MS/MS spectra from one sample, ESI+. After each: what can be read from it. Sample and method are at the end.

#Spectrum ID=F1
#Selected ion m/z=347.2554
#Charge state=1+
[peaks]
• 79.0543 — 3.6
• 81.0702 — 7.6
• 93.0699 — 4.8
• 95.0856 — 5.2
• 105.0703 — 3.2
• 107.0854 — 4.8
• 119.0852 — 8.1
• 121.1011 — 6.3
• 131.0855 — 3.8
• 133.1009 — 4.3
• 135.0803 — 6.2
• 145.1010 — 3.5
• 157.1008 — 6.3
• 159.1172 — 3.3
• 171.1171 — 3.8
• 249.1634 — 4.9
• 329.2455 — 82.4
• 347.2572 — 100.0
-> Best ion formula, uncertain: C22H35O3+. It comes off at 7.1 min.

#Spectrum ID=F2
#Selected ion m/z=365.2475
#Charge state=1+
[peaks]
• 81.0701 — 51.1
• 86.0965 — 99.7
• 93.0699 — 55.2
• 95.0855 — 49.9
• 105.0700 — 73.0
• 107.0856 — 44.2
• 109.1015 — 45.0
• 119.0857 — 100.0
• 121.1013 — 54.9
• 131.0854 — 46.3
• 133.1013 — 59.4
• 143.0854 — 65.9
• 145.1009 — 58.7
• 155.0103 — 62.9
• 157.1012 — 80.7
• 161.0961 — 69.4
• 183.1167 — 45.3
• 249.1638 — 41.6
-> Fragments with one fitting formula: 157.1012 C12H13+, 145.1009 C11H13+, 143.0854 C11H11+, 133.1013 C10H13+, 131.0854 C10H11+, 121.1013 C9H13+, 119.0857 C9H11+, 109.1015 C8H13+, 107.0856 C8H11+, 105.0700 C8H9+, 95.0855 C7H11+, 93.0699 C7H9+, 86.0965 C5H12N+, 81.0701 C6H9+. Commonly read as 86.0965 (leucine or isoleucine immonium), though other structures fit. No formula scored well. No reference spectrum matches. It comes off at 7.1 min.

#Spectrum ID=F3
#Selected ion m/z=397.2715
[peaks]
• 55.0547 — 5.6 = C4H7+
• 57.0339 — 48.8 = C3H5O+
• 57.0704 — 84.4 = C4H9+
• 59.0496 — 6.4 = C3H7O+
• 69.0702 — 11.6 = C5H9+
• 71.0858 — 73.8 = C5H11+
• 75.0443 — 100.0 = C3H7O2+
• 83.0856 — 9.2 = C6H11+
• 85.1013 — 52.2 = C6H13+
• 95.0852 — 5.4 = C7H11+
• 97.1011 — 13.6 = C7H13+
• 98.9842 — 49.3 = H4O4P+
• 111.1168 — 8.2 = C8H15+
• 155.0107 — 8.5 = C3H8O5P+
• 173.0208 — 6.0 = C3H10O6P+
• 219.0994 — 26.2
• 259.1307 — 6.4 = C9H24O6P+
• 299.1621 — 5.8 = C12H28O6P+
-> A weak lead: LPA O-16:0, C19H41O6P, [M+H]+. It comes off at 6.8 min.

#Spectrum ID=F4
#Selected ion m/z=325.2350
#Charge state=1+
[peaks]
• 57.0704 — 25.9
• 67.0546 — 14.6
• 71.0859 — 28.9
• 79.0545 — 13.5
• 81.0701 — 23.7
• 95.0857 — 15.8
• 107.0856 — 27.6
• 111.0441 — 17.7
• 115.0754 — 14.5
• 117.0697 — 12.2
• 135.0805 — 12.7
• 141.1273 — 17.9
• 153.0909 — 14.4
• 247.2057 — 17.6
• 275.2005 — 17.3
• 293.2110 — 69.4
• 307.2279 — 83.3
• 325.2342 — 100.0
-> Fragments with one fitting formula: 141.1273 C9H17O+, 117.0697 C9H9+, 115.0754 C6H11O2+, 111.0441 C6H7O2+, 107.0856 C8H11+, 95.0857 C7H11+, 81.0701 C6H9+, 79.0545 C6H7+, 71.0859 C5H11+, 67.0546 C5H7+, 57.0704 C4H9+. No formula scored well. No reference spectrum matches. It comes off at 7.0 min.

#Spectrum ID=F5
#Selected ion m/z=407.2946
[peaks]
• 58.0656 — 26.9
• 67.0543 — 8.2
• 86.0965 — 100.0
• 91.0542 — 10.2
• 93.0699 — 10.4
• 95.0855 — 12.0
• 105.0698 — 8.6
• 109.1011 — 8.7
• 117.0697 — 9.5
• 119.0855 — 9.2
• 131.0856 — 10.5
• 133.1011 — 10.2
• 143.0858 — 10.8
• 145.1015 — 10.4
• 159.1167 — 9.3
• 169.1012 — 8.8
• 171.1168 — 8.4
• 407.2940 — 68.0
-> Ranked ion formulas (unconfirmed): C20H43N2O4S+, score 0.75. The first would be C20H42N2O4S as [M+H]+. Under C20H43N2O4S+: fragments: 171.1168 C13H15+, 169.1012 C13H13+, 159.1167 C12H15+, 145.1015 C11H13+, 143.0858 C11H11+, 133.1011 C10H13+, 131.0856 C10H11+, 119.0855 C9H11+, 117.0697 C9H9+, 109.1011 C8H13+, 105.0698 C8H9+, 95.0855 C7H11+, 93.0699 C7H9+, 91.0542 C7H7+, 86.0965 C5H12N+, 67.0543 C5H7+, 58.0656 C3H8N+. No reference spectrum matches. It comes off at 7.6 min.

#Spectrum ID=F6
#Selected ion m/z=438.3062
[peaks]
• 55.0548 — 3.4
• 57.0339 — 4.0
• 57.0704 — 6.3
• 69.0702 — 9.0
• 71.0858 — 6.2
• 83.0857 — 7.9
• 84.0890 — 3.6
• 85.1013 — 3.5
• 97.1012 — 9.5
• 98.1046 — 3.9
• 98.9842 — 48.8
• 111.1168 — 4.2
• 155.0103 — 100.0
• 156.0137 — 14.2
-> A weak lead: LPA O-19:1, C22H45O6P, [M+H]+. The selected precursor is its M+1 isotope peak. It comes off at 7.6 min.

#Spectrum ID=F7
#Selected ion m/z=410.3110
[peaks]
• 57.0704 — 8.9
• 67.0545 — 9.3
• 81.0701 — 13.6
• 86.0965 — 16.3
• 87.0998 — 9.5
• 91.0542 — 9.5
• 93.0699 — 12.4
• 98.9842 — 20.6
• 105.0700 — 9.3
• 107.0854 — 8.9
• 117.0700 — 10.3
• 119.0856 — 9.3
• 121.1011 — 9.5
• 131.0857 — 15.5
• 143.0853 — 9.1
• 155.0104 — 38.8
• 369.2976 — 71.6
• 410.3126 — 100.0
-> Fragments with one fitting formula: 143.0853 C11H11+, 131.0857 C10H11+, 121.1011 C9H13+, 119.0856 C9H11+, 117.0700 C9H9+, 107.0854 C8H11+, 105.0700 C8H9+, 93.0699 C7H9+, 91.0542 C7H7+, 86.0965 C5H12N+, 81.0701 C6H9+, 67.0545 C5H7+, 57.0704 C4H9+. Commonly read as 86.0965 (leucine or isoleucine immonium), though other structures fit. No formula scored well. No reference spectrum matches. It comes off at 7.7 min.

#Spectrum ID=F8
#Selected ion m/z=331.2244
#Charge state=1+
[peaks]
• 67.0547 — 5.9 = C5H7+
• 69.0703 — 4.8 = C5H9+
• 79.0545 — 4.9 = C6H7+
• 81.0700 — 10.2 = C6H9+
• 91.0542 — 10.6 = C7H7+
• 93.0698 — 5.8 = C7H9+
• 95.0855 — 9.1 = C7H11+
• 105.0699 — 9.5 = C8H9+
• 107.0853 — 5.8 = C8H11+
• 109.1012 — 5.2 = C8H13+
• 119.0856 — 10.4 = C9H11+
• 121.1017 — 4.9 = C9H13+
• 123.1169 — 6.8 = C9H15+
• 131.0854 — 7.7 = C10H11+
• 133.1011 — 7.6 = C10H13+
• 145.1010 — 5.4 = C11H13+
• 303.2678 — 6.1
• 331.2245 — 100.0 = precursor
-> Best ion formula, uncertain: C19H32NaO3+. It comes off at 7.0 min.

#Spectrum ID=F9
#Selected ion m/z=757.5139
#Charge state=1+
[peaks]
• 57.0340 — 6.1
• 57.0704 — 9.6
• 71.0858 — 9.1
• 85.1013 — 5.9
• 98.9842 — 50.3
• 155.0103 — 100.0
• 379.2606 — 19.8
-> Fragments with one fitting formula: 85.1013 C6H13+, 71.0858 C5H11+, 57.0704 C4H9+, 57.0340 C3H5O+. Ranked ion formulas (unconfirmed): C43H75NaO7P+, score 0.16; C40H74N2O9P+, score 0.11; C45H74O7P+, score 0.11. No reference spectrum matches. It comes off at 6.9 min.

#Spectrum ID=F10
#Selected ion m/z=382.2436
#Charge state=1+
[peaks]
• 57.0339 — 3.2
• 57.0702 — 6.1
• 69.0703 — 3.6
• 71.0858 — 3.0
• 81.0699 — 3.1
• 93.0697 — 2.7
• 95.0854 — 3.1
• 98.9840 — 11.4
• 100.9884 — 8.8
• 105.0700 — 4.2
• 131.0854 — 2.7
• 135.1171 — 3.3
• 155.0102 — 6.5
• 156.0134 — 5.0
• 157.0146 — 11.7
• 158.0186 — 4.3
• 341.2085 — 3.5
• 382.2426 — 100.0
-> Fragments with one fitting formula: 135.1171 C10H15+, 131.0854 C10H11+, 105.0700 C8H9+, 95.0854 C7H11+, 93.0697 C7H9+, 81.0699 C6H9+, 71.0858 C5H11+, 69.0703 C5H9+, 57.0702 C4H9+, 57.0339 C3H5O+. No formula scored well. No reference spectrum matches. It comes off at 7.2 min.

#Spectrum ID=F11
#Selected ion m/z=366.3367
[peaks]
• 67.0546 — 22.1 = C5H7+
• 69.0702 — 17.4 = C5H9+
• 81.0700 — 29.2 = C6H9+
• 83.0856 — 13.1 = C6H11+
• 91.0543 — 10.2 = C7H7+
• 93.0699 — 14.5 = C7H9+
• 95.0855 — 27.5 = C7H11+
• 99.0440 — 12.9 = C5H7O2+
• 109.1012 — 19.8 = C8H13+
• 119.0854 — 9.3 = C9H11+
• 121.1011 — 20.2 = C9H13+
• 133.1011 — 20.7 = C10H13+
• 135.1168 — 9.2 = C10H15+
• 147.1167 — 10.3 = C11H15+
• 245.2264 — 23.4
• 263.2368 — 11.0 = C18H31O+
• 307.2631 — 48.4 = C20H35O2+
• 366.3366 — 100.0 = precursor
-> A weak lead: FA 18:2 ester of choline, C23H44NO2, [M]+. It comes off at 7.2 min.

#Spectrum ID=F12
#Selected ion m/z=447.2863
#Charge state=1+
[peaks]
• 55.0547 — 1.5 = C4H7+
• 57.0339 — 2.6 = C3H5O+
• 67.0543 — 1.6 = C5H7+
• 79.0543 — 1.4 = C6H7+
• 81.0697 — 3.0 = C6H9+
• 83.0855 — 2.3 = C6H11+
• 93.0698 — 1.8 = C7H9+
• 95.0856 — 2.2 = C7H11+
• 98.9842 — 15.8
• 107.0850 — 3.3 = C8H11+
• 109.1008 — 1.3 = C8H13+
• 121.1009 — 1.4 = C9H13+
• 134.9813 — 4.1
• 155.0103 — 25.6
• 161.0383 — 1.8
• 353.3011 — 3.4
• 429.2757 — 20.0 = C28H38NaO2+
• 447.2849 — 100.0 = precursor
-> Best ion formula, uncertain: C28H40NaO3+. This ion alone may not settle the call. It comes off at 7.5 min.

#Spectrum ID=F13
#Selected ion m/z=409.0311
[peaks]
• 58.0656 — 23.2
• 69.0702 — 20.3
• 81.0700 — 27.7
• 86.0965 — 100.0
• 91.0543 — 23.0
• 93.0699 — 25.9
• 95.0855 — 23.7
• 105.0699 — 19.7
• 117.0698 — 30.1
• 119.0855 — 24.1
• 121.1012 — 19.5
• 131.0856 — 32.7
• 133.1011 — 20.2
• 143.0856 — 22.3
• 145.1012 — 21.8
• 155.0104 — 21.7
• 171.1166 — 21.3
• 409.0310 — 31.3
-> Fragments with one fitting formula: 171.1166 C13H15+, 145.1012 C11H13+, 143.0856 C11H11+, 133.1011 C10H13+, 131.0856 C10H11+, 121.1012 C9H13+, 119.0855 C9H11+, 117.0698 C9H9+, 105.0699 C8H9+, 95.0855 C7H11+, 93.0699 C7H9+, 91.0543 C7H7+, 86.0965 C5H12N+, 81.0700 C6H9+, 69.0702 C5H9+, 58.0656 C3H8N+. Commonly read as 91.0543 (benzyl or tropylium), 86.0965 (leucine or isoleucine immonium), though other structures fit. Ranked ion formulas (unconfirmed): C13H15Cl2N4O7+, score 0.25; C18H19BrClN2O2+, score 0.22. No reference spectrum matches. It comes off at 7.7 min.

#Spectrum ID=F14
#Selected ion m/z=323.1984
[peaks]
• 57.0703 — 8.3 = C4H9+
• 67.0546 — 7.6 = C5H7+
• 69.0702 — 6.0 = C5H9+
• 71.0858 — 10.9 = C5H11+
• 79.0544 — 5.8 = C6H7+
• 81.0700 — 15.9 = C6H9+
• 93.0699 — 10.8 = C7H9+
• 95.0856 — 12.9 = C7H11+
• 99.0807 — 5.5 = C6H11O+
• 107.0855 — 8.0 = C8H11+
• 109.1012 — 4.9 = C8H13+
• 119.0854 — 5.7 = C9H11+
• 121.1014 — 7.9 = C9H13+
• 135.1168 — 7.1 = C10H15+
• 141.1273 — 5.8 = C9H17O+
• 207.1745 — 13.8 = C14H23O+
• 305.2478 — 17.8
• 323.1984 — 100.0 = precursor
-> Best ion formula, uncertain: C20H28NaO2+. It comes off at 7.2 min.

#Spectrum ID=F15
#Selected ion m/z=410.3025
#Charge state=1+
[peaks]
• 57.0340 — 4.8 = C3H5O+
• 57.0704 — 9.2 = C4H9+
• 69.0702 — 3.9
• 71.0858 — 8.7 = C5H11+
• 83.0854 — 3.2
• 85.1014 — 7.0 = C6H13+
• 86.0965 — 12.5
• 87.0998 — 4.9
• 98.9842 — 45.0 = H4O4P+
• 155.0104 — 100.0 = C3H8O5P+
• 156.0134 — 3.8
• 393.2766 — 12.2 = C20H42O5P+
-> Best ion formula, uncertain: C20H45NO5P+. This ion alone may not settle the call. It comes off at 7.5 min.

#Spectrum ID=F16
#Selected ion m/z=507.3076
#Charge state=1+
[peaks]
• 55.0547 — 8.4 = C4H7+
• 57.0340 — 6.5 = C3H5O+
• 57.0703 — 8.3 = C4H9+
• 67.0546 — 10.0 = C5H7+
• 69.0702 — 22.8 = C5H9+
• 81.0700 — 19.4 = C6H9+
• 83.0857 — 20.7 = C6H11+
• 95.0856 — 23.3 = C7H11+
• 97.1012 — 13.1 = C7H13+
• 98.9842 — 18.6
• 109.1012 — 13.0 = C8H13+
• 121.1012 — 9.2 = C9H13+
• 123.1166 — 6.7 = C9H15+
• 135.1166 — 8.9 = C10H15+
• 155.0104 — 59.9
• 279.2683 — 7.1 = C19H35O+
• 353.3050 — 100.0 = C22H41O3+
• 489.2980 — 11.9 = C30H42NaO4+
-> Best ion formula, uncertain: C30H44NaO5+. This ion alone may not settle the call. It comes off at 6.7 min.

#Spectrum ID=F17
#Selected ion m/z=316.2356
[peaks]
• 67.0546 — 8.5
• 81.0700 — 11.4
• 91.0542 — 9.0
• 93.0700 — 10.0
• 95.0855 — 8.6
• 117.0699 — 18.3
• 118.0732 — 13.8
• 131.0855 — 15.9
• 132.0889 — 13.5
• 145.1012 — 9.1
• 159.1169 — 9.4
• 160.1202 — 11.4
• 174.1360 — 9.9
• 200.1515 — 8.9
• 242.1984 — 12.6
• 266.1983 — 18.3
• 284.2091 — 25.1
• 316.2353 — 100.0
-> The ion is C21H31O2+. The selected precursor is its M+1 isotope peak. It comes off at 7.0 min.

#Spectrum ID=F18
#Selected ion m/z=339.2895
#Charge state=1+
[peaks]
• 55.0548 — 24.5 = C4H7+
• 57.0340 — 16.7 = C3H5O+
• 57.0703 — 27.6 = C4H9+
• 67.0546 — 29.4 = C5H7+
• 69.0702 — 50.4 = C5H9+
• 71.0858 — 22.5 = C5H11+
• 81.0700 — 49.2 = C6H9+
• 83.0857 — 51.7 = C6H11+
• 93.0700 — 22.4 = C7H9+
• 95.0855 — 44.4 = C7H11+
• 97.1012 — 33.3 = C7H13+
• 107.0855 — 22.2 = C8H11+
• 109.1012 — 25.9 = C8H13+
• 121.1012 — 27.2 = C9H13+
• 135.1166 — 25.9 = C10H15+
• 265.2524 — 16.8 = C18H33O+
• 321.2423 — 84.0
• 339.2895 — 100.0 = precursor
-> The ion is C21H39O3+. Likely class: Glycerolipids. It comes off at 6.9 min.

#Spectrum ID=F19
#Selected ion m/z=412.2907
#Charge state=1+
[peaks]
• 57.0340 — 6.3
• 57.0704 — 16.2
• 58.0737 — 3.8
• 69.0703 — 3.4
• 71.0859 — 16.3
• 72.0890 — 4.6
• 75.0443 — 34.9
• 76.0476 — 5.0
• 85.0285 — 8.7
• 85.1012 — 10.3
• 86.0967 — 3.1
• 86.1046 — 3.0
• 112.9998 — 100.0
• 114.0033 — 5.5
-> Tentatively mlpa(O-16:0), CCCCCCCCCCCCCCCCOCC(O)COP(=O)(O)OC or a related isomer (C20H43O6P, [M+H]+). The selected precursor is its M+1 isotope peak. It comes off at 6.9 min.

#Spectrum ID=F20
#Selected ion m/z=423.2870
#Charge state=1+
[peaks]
• 55.0547 — 5.8 = C4H7+
• 57.0340 — 4.3 = C3H5O+
• 57.0704 — 5.8 = C4H9+
• 69.0702 — 8.6 = C5H9+
• 71.0858 — 4.4 = C5H11+
• 73.0650 — 4.1 = C4H9O+
• 83.0857 — 7.8 = C6H11+
• 97.1012 — 9.1 = C7H13+
• 98.9842 — 40.6 = H4O4P+
• 111.1170 — 4.8 = C8H15+
• 155.0104 — 100.0 = C3H8O5P+
• 209.0575 — 5.3 = C7H14O5P+
• 423.2917 — 6.4 = precursor
-> A weak lead: LPA O-18:1, C21H43O6P, [M+H]+. It comes off at 6.8 min.

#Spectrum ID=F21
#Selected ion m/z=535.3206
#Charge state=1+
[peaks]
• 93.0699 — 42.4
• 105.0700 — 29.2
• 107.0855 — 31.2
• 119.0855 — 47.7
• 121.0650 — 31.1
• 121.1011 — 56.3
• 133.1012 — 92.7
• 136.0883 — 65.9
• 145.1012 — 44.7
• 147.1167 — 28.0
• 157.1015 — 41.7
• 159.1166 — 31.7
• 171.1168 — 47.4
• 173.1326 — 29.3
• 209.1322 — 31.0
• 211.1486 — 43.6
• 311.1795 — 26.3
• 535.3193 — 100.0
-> Ranked ion formulas (unconfirmed): C37H43O3+, score 0.76. Under C37H43O3+: peaks explained: 311.1795 C24H23+, 211.1486 C16H19+, 209.1322 C16H17+, 173.1326 C13H17+, 171.1168 C13H15+, 159.1166 C12H15+, 157.1015 C12H13+, 147.1167 C11H15+, 145.1012 C11H13+, 133.1012 C10H13+, 121.1011 C9H13+, 121.0650 C8H9O+, 119.0855 C9H11+, 107.0855 C8H11+, 105.0700 C8H9+, 93.0699 C7H9+. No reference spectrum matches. It comes off at 7.5 min.

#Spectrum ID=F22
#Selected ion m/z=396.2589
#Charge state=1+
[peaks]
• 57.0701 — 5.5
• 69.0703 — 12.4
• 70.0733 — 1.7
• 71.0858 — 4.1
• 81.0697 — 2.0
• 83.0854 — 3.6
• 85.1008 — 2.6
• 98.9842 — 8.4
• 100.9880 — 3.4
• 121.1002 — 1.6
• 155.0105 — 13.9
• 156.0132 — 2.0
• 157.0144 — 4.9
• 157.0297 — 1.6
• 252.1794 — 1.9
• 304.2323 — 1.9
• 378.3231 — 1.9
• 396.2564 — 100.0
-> Fragments with one fitting formula: 85.1008 C6H13+, 83.0854 C6H11+, 81.0697 C6H9+, 71.0858 C5H11+, 69.0703 C5H9+, 57.0701 C4H9+. No formula scored well. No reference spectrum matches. It comes off at 7.7 min.

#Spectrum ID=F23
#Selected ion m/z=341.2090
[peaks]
• 67.0546 — 8.0 = C5H7+
• 81.0701 — 9.5 = C6H9+
• 91.0543 — 7.3 = C7H7+
• 93.0700 — 8.0 = C7H9+
• 95.0856 — 9.1 = C7H11+
• 117.0699 — 9.6 = C9H9+
• 119.0855 — 7.4 = C9H11+
• 129.0699 — 9.0 = C10H9+
• 131.0856 — 8.3 = C10H11+
• 143.0856 — 10.5 = C11H11+
• 145.1012 — 6.7 = C11H13+
• 157.1013 — 7.3 = C12H13+
• 159.1168 — 6.8 = C12H15+
• 171.1167 — 8.0 = C13H15+
• 267.2104 — 9.2 = C20H27+
• 291.2106 — 7.1
• 309.2211 — 11.3
• 341.2080 — 100.0 = precursor
-> The ion is C20H30NaO3+. This ion alone may not settle the call. It comes off at 7.1 min.

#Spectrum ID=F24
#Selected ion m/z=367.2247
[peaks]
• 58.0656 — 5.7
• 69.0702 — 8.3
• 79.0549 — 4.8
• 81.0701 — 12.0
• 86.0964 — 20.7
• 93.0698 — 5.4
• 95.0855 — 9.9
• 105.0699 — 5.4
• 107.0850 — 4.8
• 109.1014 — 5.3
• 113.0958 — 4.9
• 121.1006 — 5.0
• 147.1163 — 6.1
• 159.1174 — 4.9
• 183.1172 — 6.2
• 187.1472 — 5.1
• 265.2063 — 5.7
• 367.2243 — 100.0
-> Fragments with one fitting formula: 147.1163 C11H15+, 121.1006 C9H13+, 113.0958 C7H13O+, 109.1014 C8H13+, 107.0850 C8H11+, 105.0699 C8H9+, 95.0855 C7H11+, 93.0698 C7H9+, 86.0964 C5H12N+, 81.0701 C6H9+, 69.0702 C5H9+, 58.0656 C3H8N+. Commonly read as 86.0964 (leucine or isoleucine immonium), though other structures fit. No formula scored well. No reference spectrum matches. It comes off at 7.6 min.

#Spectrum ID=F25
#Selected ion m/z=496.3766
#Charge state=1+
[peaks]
• 60.0813 — 3.5
• 86.0966 — 10.3 = C5H12N+
• 104.1070 — 100.0 = C5H14NO+
• 124.9998 — 4.0
• 184.0731 — 13.6 = C5H15NO4P+
• 342.3078 — 4.9
• 496.3770 — 12.0 = precursor
-> Likely the lipid LPC O-17:0 (C25H54NO6P, [M+H]+). It comes off at 6.8 min.

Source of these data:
Source given for the study: environmental samples
MS platform: Q Exactive
Method: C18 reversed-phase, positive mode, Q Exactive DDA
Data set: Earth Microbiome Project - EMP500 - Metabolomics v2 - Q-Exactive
